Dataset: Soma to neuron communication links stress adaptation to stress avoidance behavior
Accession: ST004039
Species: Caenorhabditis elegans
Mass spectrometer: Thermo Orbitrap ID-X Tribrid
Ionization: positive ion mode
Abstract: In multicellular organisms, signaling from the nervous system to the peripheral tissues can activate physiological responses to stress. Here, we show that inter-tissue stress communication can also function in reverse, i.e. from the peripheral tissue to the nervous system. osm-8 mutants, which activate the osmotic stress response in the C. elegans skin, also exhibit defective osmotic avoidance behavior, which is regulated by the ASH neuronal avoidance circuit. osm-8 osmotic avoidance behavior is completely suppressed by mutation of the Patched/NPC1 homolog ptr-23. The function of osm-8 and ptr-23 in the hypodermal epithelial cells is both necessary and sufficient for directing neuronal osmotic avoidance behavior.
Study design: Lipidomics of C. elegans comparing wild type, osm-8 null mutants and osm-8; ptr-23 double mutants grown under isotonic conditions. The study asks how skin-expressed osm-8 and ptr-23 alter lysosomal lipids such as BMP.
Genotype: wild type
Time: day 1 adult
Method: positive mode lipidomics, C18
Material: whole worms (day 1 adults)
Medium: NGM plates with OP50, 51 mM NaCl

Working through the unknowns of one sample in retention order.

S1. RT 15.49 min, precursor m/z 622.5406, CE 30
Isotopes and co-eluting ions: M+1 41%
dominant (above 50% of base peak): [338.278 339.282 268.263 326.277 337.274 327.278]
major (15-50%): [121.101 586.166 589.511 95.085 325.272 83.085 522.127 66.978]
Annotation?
Ion formula probably C38H72NO5+.

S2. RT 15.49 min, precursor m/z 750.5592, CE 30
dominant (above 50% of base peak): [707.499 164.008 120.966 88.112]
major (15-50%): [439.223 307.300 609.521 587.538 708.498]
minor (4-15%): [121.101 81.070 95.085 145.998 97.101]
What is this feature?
Fragments with one fitting formula: 121.101 C9H13+, 88.112 C5H14N+, 81.070 C6H9+. No formula scored well. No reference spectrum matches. The spectrum may be mixed.

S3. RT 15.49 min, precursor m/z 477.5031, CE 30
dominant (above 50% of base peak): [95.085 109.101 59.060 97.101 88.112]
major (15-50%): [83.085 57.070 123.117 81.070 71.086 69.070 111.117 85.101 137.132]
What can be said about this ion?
Fragments with one fitting formula: 109.101 C8H13+, 95.085 C7H11+, 59.060 C2H7N2+. No formula scored well. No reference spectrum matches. The spectrum may be mixed.

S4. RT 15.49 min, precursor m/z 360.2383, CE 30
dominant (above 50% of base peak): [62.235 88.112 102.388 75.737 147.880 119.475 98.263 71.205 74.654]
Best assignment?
The ion is C18H34NO6+. This scan alone may not settle the call. Some main peaks are unassigned, so the spectrum may be mixed. The spectrum may be mixed.

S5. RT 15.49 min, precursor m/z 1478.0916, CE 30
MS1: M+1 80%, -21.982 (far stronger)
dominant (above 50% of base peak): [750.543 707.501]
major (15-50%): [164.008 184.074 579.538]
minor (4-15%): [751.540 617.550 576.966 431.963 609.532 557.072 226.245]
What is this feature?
Ion formula probably C82H156N2NaO14P2+. This ion alone may not settle the call. Some main peaks are unassigned, so the spectrum may be mixed.

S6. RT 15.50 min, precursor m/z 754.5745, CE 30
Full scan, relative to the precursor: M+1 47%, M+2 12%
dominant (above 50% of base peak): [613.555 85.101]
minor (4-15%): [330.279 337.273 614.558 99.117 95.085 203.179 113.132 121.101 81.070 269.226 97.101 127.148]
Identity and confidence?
Losses from the precursor: C2H8NO4P to 613.555. Fragment formulas: 613.555 C41H73O3+, 337.273 C21H37O3+, 330.279 C22H36NO+, 85.101 C6H13+. Likely formula C43H80NO7P ([M+H]+, ion C43H81NO7P+). Class: Glycerophospholipids. Confidence 0.86.

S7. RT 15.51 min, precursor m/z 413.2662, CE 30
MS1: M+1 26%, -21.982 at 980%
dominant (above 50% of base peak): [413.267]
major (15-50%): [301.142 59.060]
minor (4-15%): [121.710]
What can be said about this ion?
The ion is C24H38NaO4+. This scan alone may not settle the call.

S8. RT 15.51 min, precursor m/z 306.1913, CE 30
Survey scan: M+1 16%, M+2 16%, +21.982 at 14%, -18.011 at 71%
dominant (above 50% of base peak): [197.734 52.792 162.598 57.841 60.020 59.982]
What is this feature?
Ion formula probably C14H28NO6+. This ion alone may not settle the call. Some main peaks are unassigned, so the spectrum may be mixed.

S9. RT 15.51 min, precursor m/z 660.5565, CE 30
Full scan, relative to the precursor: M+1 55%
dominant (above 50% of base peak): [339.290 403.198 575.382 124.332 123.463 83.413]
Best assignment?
Likely formula C41H70O5 ([M+NH4]+, ion C41H74NO5+). Some main peaks are unassigned, so the spectrum may be mixed.

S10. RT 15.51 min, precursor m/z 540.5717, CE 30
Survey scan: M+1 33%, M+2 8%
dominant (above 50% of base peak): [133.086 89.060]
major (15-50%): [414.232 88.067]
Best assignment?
Ion formula probably C35H74NO2+. This scan alone may not settle the call. Some main peaks are unassigned, so the spectrum may be mixed.

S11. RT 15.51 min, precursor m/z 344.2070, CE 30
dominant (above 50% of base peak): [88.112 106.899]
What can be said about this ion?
Ion formula probably C17H30NO6+. This ion alone may not settle the call. Confidence 0.79. The spectrum may be mixed.

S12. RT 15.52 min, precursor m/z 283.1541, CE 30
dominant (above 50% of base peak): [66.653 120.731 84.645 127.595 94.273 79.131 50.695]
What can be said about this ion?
Ion formula probably C15H23O5+. This ion alone may not settle the call. Some main peaks are unassigned, so the spectrum may be mixed. The spectrum may be mixed.

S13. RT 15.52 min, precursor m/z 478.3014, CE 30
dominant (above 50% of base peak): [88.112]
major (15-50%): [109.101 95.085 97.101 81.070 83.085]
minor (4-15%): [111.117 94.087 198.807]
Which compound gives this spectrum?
Fragments with one fitting formula: 109.101 C8H13+, 95.085 C7H11+, 88.112 C5H14N+. Formula candidates: C23H44NO9+ 0.81. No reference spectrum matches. The spectrum may be mixed.

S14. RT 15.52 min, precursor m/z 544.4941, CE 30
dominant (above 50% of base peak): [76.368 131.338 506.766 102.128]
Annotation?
The ion is C32H66NO5+. This scan alone may not settle the call. Some main peaks are unassigned, so the spectrum may be mixed. The spectrum may be mixed.

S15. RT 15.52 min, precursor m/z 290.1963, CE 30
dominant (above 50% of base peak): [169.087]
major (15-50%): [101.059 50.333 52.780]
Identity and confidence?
Ion formula probably C14H28NO5+. This scan alone may not settle the call. Some main peaks are unassigned, so the spectrum may be mixed. The spectrum may be mixed.
